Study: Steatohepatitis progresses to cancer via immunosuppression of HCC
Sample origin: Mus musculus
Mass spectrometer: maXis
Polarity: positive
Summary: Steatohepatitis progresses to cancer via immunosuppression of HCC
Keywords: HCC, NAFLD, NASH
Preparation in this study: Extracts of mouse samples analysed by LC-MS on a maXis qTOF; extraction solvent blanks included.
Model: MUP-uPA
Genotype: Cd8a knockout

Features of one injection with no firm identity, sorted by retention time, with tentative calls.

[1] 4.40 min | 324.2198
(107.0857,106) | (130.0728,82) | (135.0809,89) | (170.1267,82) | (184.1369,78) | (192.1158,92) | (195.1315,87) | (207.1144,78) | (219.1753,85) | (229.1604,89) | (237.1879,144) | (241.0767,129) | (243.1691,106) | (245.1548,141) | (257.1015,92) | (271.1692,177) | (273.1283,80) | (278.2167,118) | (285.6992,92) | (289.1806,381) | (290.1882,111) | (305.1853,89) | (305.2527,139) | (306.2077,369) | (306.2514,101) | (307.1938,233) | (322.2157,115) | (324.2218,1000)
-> Ion formula probably C18H30NO4+.
Peaks: 324.2218 precursor; 307.1938 C18H27O4+ (NH3 lost); 306.2077 C18H28NO3+ (H2O lost); 289.1806 C18H25O3+ (H2O + NH3 lost); 271.1692 C18H23O2+ (2 H2O + NH3 lost); 245.1548 C16H21O2+ (C2H9NO2 lost); 237.1879 C15H25O2+ (C3H5NO2 lost); 229.1604 C16H21O+ (C2H9NO3 lost); 219.1753 C15H23O+; 135.0809 C9H11O+; 107.0857 C8H11+

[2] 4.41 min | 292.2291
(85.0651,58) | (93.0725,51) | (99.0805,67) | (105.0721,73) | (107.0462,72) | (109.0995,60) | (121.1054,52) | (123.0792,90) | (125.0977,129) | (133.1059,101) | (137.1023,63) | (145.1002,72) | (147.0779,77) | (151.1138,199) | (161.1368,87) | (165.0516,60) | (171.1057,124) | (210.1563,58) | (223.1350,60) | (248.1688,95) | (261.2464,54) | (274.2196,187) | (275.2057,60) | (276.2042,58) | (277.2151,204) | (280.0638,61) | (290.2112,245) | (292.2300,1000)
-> Ion formula probably C18H30NO2+.

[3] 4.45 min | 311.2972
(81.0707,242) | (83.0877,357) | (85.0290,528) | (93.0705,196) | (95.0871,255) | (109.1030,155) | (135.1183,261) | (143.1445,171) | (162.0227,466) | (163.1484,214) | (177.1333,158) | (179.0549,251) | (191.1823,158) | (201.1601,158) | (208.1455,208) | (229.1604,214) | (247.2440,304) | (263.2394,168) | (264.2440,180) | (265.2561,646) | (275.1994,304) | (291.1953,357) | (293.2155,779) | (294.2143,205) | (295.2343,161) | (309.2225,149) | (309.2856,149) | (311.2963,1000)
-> Ion formula probably C20H39O2+. A better scan would help confirm this.

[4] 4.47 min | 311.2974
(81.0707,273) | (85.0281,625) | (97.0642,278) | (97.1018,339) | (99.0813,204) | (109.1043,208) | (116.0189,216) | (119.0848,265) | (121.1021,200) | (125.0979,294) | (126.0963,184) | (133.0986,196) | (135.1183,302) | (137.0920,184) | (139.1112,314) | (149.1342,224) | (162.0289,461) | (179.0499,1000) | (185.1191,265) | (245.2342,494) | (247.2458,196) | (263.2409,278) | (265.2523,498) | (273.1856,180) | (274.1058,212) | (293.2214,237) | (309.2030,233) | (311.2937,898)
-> Ion formula probably C20H39O2+. A better scan would help confirm this.

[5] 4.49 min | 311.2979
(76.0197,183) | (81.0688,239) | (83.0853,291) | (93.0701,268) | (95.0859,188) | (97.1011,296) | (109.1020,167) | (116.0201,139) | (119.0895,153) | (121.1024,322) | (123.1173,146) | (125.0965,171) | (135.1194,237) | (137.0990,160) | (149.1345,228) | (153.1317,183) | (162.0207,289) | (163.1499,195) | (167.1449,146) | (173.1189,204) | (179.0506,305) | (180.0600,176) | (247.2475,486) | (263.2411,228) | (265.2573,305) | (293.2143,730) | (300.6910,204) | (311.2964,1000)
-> Ion formula probably C20H39O2+. A better scan would help confirm this.

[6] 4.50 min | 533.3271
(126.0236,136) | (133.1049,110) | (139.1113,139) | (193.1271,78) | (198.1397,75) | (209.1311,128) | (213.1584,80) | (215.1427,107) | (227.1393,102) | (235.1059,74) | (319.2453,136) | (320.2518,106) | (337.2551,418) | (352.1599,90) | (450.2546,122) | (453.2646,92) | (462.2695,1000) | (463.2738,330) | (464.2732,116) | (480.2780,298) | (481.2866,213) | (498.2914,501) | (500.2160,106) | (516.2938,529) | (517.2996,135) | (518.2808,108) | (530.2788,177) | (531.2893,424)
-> Likely Taurocholic acid, CC(CCC(=O)NCCS(=O)(=O)O)C1CCC2C3C(O)CC4CC(O)CCC4(C)C3CC(O)C12C or a close isomer (C26H45NO7S, [M+NH4]+). Class: Steroids and steroid derivatives.
Ranked candidates for C26H45NO7S [M+NH4]+: Taurocholic acid, CC(CCC(=O)NCCS(=O)(=O)O)C1CCC2C3C(O)CC4CC(O)CCC4(C)C3CC(O)C12C 40%; CC(CCC(=O)NCCS(=O)(=O)O)C1CCC2C3(O)CCC4CC(O)CCC4(C)C3CC(O)C12C 9%; CC(CCC(=O)NCCS(=O)(=O)O)C1CCC2C3C(O)CC4CC(O)CCC4(C)C3(O)CCC12C 5%; CC1CC(O)CC2CC(O)C3C(CC(O)C4(C)C(C(C)CCC(=O)NCCS(=O)(=O)O)CCC34)C12 5%; CC(CCC(=O)NCCS(=O)(=O)O)C1C(O)CC2C3C(O)CC4CC(O)CCC4(C)C3CCC21C 4%; something else 37%
Peaks: 498.2914 C26H44NO6S+ (H2O + NH3 lost); 480.2780 C26H42NO5S+ (2 H2O + NH3 lost); 462.2695 C26H40NO4S+ (H9NO3 lost); 450.2546 C21H40NO7S+ (C5H9N lost); 227.1393 C11H19N2O3+; 193.1271 C9H21O2S+; 139.1113 C9H15O+; 133.1049 C7H17S+; 126.0236 C2H8NO3S+

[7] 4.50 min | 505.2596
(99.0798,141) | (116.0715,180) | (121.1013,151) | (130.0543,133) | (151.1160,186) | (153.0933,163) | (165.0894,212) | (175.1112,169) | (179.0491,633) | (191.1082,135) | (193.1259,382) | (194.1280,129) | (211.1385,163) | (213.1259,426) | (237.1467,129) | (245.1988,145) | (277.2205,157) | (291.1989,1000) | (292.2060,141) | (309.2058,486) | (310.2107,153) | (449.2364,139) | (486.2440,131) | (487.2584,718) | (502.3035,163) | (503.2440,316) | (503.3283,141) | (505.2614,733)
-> Ion formula probably C26H42NaO6S+. This ion alone may not settle the call.
Peaks: 505.2614 precursor; 237.1467 C12H22NaO3+; 213.1259 C13H18NaO+; 193.1259 C9H21O2S+; 191.1082 C12H15O2+; 165.0894 C8H14NaO2+; 153.0933 C9H13O2+; 99.0798 C6H11O+

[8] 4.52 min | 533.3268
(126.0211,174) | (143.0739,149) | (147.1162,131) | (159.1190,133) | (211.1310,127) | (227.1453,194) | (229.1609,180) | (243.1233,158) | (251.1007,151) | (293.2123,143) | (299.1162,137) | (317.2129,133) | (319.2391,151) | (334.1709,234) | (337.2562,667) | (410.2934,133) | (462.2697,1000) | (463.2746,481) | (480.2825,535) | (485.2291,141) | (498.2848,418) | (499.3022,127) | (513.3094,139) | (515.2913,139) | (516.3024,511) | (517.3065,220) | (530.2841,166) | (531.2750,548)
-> Likely Taurocholic acid, CC(CCC(=O)NCCS(=O)(=O)O)C1CCC2C3C(O)CC4CC(O)CCC4(C)C3CC(O)C12C or a close isomer (C26H45NO7S, [M+NH4]+).
Ranked candidates for C26H45NO7S [M+NH4]+: Taurocholic acid, CC(CCC(=O)NCCS(=O)(=O)O)C1CCC2C3C(O)CC4CC(O)CCC4(C)C3CC(O)C12C 17%; CC(CCC(=O)NCCS(=O)(=O)O)C1CCC2C3(O)CCC4CC(O)CCC4(C)C3CC(O)C12C 9%; CC(CCC(=O)NCCS(=O)(=O)O)C1CCC2C3CC(O)C4CC(O)CCC4(C)C3CC(O)C12C 3%; something else 71%
Peaks: 516.3024 C26H46NO7S+ (NH3 lost); 480.2825 C26H42NO5S+ (2 H2O + NH3 lost); 462.2697 C26H40NO4S+ (H9NO3 lost); 334.1709 C15H28NO5S+; 319.2391 C19H31N2O2+; 211.1310 C7H19N2O5+; 159.1190 C12H15+; 147.1162 C11H15+

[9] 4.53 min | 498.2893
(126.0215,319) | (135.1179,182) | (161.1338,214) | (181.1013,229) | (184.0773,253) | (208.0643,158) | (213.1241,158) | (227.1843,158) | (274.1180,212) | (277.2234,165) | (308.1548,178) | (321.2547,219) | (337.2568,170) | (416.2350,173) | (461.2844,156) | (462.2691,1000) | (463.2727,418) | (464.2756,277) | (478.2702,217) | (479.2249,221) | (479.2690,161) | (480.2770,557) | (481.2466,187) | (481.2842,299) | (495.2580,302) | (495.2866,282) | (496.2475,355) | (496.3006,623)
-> Ion formula probably C26H44NO6S+. Class: Steroids and steroid derivatives.
Peaks: 480.2770 C26H42NO5S+ (H2O lost); 462.2691 C26H40NO4S+ (2 H2O lost); 277.2234 C15H33O2S+; 227.1843 C14H27S+; 208.0643 C7H14NO4S+; 184.0773 C12H10NO+; 181.1013 C14H13+; 161.1338 C12H17+; 135.1179 C10H15+; 126.0215 C2H8NO3S+

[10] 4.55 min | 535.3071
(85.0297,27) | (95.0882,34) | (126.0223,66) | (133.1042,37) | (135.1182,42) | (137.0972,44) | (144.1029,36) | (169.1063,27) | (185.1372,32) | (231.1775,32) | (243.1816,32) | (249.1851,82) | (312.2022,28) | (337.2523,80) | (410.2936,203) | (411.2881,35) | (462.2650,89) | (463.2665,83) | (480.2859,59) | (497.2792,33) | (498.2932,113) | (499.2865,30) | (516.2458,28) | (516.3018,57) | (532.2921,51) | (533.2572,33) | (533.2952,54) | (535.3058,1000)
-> Ion formula probably C25H47N2O8S+. A better scan would help confirm this.
Ranked candidates for C25H46N2O8S [M+H]+: C[N+](C)(C)CC(CC(=O)[O-])OC(=O)CCCCCCCC=CCCCCCC(=O)NCCS(=O)(=O)O (in silico) 13%; something else 87%
Peaks: 535.3058 precursor; 499.2865 C25H43N2O6S+ (2 H2O lost); 463.2665 C25H39N2O4S+ (H8O4 lost); 243.1816 C14H27OS+; 185.1372 C11H21S+; 169.1063 C10H17S+; 144.1029 C7H14NO2+; 137.0972 C9H13O+; 135.1182 C10H15+; 133.1042 C7H17S+; 126.0223 C2H8NO3S+; 85.0297 C4H5O2+

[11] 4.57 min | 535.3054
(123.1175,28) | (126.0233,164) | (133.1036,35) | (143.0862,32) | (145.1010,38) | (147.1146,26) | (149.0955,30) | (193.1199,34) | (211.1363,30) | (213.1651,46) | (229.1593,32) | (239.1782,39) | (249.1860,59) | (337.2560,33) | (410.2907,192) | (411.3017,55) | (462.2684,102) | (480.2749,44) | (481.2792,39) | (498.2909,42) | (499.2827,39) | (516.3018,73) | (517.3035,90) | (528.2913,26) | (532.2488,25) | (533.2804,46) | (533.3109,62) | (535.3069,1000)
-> Ion formula probably C25H47N2O8S+. A better scan would help confirm this.
Ranked candidates for C25H46N2O8S [M+H]+: C[N+](C)(C)CC(CC(=O)[O-])OC(=O)CCCCCCCC=CCCCCCC(=O)NCCS(=O)(=O)O (in silico) 13%; something else 87%
Peaks: 535.3069 precursor; 517.3035 C25H45N2O7S+ (H2O lost); 499.2827 C25H43N2O6S+ (2 H2O lost); 481.2792 C25H41N2O5S+ (3 H2O lost); 410.2907 C23H40NO5+; 249.1860 C16H25O2+; 229.1593 C16H21O+; 213.1651 C16H21+; 193.1199 C7H17N2O4+; 149.0955 C10H13O+; 147.1146 C6H15N2O2+; 145.1010 C11H13+; 143.0862 C11H11+; 126.0233 C2H8NO3S+; 123.1175 C9H15+

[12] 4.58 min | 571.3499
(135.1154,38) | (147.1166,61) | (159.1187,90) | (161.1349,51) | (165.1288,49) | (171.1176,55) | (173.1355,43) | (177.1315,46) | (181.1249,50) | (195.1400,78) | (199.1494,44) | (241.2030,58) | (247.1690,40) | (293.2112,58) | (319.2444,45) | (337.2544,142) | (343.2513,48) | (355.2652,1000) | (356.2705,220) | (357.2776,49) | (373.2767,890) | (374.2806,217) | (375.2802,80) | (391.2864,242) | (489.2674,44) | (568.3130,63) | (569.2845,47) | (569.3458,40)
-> Composition C30H51O10+; not identified further.

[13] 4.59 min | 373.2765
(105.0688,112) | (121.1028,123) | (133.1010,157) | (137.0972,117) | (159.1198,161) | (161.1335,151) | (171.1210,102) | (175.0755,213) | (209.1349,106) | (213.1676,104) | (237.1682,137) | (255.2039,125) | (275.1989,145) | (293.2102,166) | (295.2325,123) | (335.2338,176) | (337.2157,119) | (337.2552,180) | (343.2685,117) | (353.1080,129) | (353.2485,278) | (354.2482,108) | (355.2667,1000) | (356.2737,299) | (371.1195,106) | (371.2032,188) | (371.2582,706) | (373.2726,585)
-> Ion formula probably C24H37O3+. A better scan would help confirm this.

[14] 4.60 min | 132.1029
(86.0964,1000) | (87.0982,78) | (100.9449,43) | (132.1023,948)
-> C6H14NO2+; most likely C6H13NO2 as [M+H]+. No structure assigned.
Ranked candidates for C6H13NO2 [M+H]+: Isoleucine, CCC(C)C(N)C(=O)O 30%; Leucine, CC(C)CC(N)C(=O)O 5%; something else 65%
Peaks: 132.1023 precursor; 86.0964 C5H12N+ (CH2O2 lost)

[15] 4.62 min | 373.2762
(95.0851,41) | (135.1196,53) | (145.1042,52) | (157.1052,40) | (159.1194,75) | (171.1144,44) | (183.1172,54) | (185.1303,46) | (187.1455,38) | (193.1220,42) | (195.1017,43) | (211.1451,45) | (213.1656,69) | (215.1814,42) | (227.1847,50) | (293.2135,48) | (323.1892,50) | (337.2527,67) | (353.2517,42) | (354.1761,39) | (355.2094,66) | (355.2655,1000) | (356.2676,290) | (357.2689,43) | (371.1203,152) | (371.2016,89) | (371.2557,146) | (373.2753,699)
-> Ion formula probably C24H37O3+. Class: Steroids and steroid derivatives.
Peaks: 373.2753 precursor; 355.2655 C24H35O2+ (H2O lost); 337.2527 C24H33O+ (2 H2O lost); 293.2135 C18H29O3+ (C6H8 lost); 215.1814 C16H23+; 213.1656 C16H21+; 195.1017 C11H15O3+; 193.1220 C12H17O2+; 183.1172 C14H15+; 159.1194 C12H15+; 135.1196 C10H15+; 95.0851 C7H11+
